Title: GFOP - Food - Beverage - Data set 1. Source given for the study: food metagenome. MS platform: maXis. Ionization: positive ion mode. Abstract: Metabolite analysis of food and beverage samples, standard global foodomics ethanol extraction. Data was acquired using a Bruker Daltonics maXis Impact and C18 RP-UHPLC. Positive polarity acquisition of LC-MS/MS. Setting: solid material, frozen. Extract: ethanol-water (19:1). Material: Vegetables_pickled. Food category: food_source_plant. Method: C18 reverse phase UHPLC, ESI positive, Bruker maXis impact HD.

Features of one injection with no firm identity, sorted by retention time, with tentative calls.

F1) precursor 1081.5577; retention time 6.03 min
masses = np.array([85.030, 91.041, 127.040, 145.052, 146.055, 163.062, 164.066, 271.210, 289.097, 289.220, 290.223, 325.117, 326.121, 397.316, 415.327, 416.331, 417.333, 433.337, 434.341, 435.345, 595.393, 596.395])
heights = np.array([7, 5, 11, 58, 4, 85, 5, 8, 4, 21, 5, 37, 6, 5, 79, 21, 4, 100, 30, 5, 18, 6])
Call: Ion formula probably C53H86NaO21+. This ion alone may not settle the call. Some main peaks are unassigned, so the spectrum may be mixed.

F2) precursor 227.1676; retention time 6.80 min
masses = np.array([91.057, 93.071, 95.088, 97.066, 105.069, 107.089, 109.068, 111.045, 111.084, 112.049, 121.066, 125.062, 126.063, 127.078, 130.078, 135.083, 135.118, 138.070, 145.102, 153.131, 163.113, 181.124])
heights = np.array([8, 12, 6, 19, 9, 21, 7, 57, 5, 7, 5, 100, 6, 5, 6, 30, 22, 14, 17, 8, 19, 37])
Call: Losses from the precursor: C2H6O to 181.124.

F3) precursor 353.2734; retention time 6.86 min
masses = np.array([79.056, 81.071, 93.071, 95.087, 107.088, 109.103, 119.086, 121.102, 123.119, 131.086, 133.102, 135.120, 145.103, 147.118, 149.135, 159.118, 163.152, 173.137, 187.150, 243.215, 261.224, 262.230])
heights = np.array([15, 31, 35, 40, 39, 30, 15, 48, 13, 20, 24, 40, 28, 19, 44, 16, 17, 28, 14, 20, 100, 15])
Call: Fragments with one fitting formula: 131.086 C10H11+, 119.086 C9H11+.

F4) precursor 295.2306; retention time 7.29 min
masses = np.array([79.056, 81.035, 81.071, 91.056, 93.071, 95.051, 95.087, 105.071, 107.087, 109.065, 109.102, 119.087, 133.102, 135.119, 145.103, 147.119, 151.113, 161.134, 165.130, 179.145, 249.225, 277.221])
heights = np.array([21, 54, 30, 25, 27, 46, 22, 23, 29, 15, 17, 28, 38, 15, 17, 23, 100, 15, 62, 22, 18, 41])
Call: Losses from the precursor: H2O to 277.221, CH2O2 to 249.225.

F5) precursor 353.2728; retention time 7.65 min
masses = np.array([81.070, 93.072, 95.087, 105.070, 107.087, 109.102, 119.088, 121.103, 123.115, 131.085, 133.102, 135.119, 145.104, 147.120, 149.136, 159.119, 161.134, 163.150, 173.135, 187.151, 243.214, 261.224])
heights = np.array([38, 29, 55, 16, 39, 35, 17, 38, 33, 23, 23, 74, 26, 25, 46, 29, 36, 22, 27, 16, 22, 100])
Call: Fragments with one fitting formula: 131.085 C10H11+, 105.070 C8H9+, 81.070 C6H9+.
